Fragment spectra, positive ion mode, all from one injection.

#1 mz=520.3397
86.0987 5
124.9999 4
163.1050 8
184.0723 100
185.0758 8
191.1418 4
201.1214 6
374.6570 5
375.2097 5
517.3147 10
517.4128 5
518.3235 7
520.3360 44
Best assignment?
Tentatively the lipid LPC 18:2 (C26H50NO7P, [M+H]+). It comes off at 5.7 min.
Assigned peaks: m/z 124.9999 C2H6O4P+; m/z 184.0723 C5H15NO4P+; m/z 191.1418 C13H19O+; m/z 520.3360 precursor

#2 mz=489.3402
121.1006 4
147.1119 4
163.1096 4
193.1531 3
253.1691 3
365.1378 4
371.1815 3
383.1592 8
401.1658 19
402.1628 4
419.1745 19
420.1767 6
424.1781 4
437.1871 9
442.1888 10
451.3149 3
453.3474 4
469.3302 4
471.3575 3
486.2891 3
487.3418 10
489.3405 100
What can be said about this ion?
Ion formula probably C24H50NaO8+. Another ion of the same compound would help confirm this. It comes off at 5.7 min.

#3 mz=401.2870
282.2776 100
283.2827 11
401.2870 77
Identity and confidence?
Ion formula probably C20H42NaO6+. Another ion of the same compound would help confirm this. It comes off at 5.7 min.

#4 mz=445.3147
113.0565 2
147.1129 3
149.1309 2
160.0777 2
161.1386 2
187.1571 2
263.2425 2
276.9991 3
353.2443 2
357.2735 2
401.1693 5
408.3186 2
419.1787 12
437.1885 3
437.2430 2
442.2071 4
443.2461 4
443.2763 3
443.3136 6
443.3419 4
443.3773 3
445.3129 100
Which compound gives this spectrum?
Ion formula probably C22H46NaO7+. Another ion of the same compound would help confirm this. It comes off at 5.7 min.

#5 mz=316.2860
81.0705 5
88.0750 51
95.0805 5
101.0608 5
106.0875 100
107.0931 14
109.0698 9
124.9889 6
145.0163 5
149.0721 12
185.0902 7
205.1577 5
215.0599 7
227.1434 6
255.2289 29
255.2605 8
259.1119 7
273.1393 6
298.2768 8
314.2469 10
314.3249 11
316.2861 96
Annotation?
The ion is C18H38NO3+. This scan alone may not settle the call. It comes off at 5.7 min.

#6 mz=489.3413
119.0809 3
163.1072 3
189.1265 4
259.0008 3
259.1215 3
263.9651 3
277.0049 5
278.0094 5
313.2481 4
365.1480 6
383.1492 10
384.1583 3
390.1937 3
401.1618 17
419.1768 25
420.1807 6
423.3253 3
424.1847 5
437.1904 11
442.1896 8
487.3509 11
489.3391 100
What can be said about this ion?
Ion formula probably C24H50NaO8+. Another ion of the same compound would help confirm this. It comes off at 5.7 min.

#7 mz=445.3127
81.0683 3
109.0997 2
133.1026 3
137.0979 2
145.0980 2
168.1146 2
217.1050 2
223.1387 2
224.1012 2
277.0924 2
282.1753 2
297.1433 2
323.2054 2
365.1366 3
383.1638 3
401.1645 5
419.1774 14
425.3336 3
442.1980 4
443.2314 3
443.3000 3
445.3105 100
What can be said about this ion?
The ion is C22H46NaO7+. Another ion of the same compound would help confirm this. It comes off at 5.7 min.

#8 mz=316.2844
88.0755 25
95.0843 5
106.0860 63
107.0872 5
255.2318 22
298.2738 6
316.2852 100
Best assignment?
Likely N,N-bis(2-hydroxyethyl)tetradecanamide, CCCCCCCCCCCCCC(=O)N(CCO)CCO or a close isomer (C18H37NO3, [M+H]+). Class: Fatty Acyls. It comes off at 5.8 min.
Candidates for C18H37NO3 [M+H]+, with the chance of each: N,N-bis(2-hydroxyethyl)tetradecanamide, CCCCCCCCCCCCCC(=O)N(CCO)CCO (0.71); none of these (0.29)
Assigned peaks: m/z 88.0755 C4H10NO+; m/z 106.0860 C4H12NO2+; m/z 255.2318 C16H31O2+; m/z 298.2738 C18H36NO2+; m/z 316.2852 precursor

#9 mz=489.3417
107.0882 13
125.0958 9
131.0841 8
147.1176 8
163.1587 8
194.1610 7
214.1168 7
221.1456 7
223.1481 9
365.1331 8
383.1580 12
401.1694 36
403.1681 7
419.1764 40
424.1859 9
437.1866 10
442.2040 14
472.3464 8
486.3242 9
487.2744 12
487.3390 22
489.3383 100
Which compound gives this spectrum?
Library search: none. Formula: undetermined. Small ions: 125.0958 C8H13O+. It comes off at 5.8 min.

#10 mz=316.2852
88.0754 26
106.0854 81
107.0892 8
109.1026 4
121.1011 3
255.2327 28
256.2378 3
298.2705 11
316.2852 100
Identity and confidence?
Ion C18H38NO3+, likely [M+H]+ of C18H37NO3; structure open. This scan alone may not settle the call. It comes off at 5.8 min.
Candidates for C18H37NO3 [M+H]+, with the chance of each: N,N-bis(2-hydroxyethyl)tetradecanamide, CCCCCCCCCCCCCC(=O)N(CCO)CCO (0.38); none of these (0.62)
Assigned peaks: m/z 88.0754 C4H10NO+; m/z 106.0854 C4H12NO2+; m/z 121.1011 C9H13+; m/z 255.2327 C16H31O2+; m/z 316.2852 precursor

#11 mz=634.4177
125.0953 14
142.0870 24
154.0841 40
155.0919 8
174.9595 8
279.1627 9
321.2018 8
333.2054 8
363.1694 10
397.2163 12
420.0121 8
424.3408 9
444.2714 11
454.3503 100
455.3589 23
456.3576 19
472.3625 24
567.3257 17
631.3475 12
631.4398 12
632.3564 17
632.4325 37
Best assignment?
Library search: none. Formula: undetermined. Precursor loses C6H10O5 to 472.3625. Small ions: 155.0919 C6H11N4O+. It comes off at 5.8 min.

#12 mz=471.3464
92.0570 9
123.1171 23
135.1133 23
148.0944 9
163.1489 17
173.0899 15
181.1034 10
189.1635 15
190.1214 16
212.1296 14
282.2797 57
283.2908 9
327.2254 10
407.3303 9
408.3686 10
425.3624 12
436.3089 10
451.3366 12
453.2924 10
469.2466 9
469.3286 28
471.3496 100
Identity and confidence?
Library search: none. Formula: undetermined. Precursor loses H2O + NH3 to 436.3089, CH2O2 + H2O to 407.3303. Small ions: 123.1171 C9H15+. It comes off at 5.8 min.

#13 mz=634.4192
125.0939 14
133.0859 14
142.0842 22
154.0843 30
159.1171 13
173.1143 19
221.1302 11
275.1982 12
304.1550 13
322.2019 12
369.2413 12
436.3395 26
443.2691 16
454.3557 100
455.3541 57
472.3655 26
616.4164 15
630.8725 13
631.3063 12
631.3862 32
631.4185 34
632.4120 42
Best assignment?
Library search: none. Formula: undetermined. Precursor loses C6H10O5 to 472.3655, C6H12O6 to 454.3557. Small ions: 159.1171 C12H15+, 133.0859 C6H13O3+. It comes off at 5.8 min.

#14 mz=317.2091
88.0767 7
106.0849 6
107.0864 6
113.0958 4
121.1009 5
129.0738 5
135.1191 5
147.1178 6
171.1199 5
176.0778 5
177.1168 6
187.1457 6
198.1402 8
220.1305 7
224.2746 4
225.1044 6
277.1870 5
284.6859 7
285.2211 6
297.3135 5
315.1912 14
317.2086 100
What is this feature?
Ion formula probably C18H30NaO3+. This scan alone may not settle the call. It comes off at 5.8 min.

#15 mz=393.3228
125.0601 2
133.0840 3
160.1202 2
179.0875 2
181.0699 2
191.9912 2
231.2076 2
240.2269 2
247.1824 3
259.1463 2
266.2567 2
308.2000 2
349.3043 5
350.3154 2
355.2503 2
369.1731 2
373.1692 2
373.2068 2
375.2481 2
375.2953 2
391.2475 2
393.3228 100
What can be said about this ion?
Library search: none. Formula: undetermined. Precursor loses HNCO to 350.3154. Small ions: 125.0601 C7H9O2+. It comes off at 5.9 min.
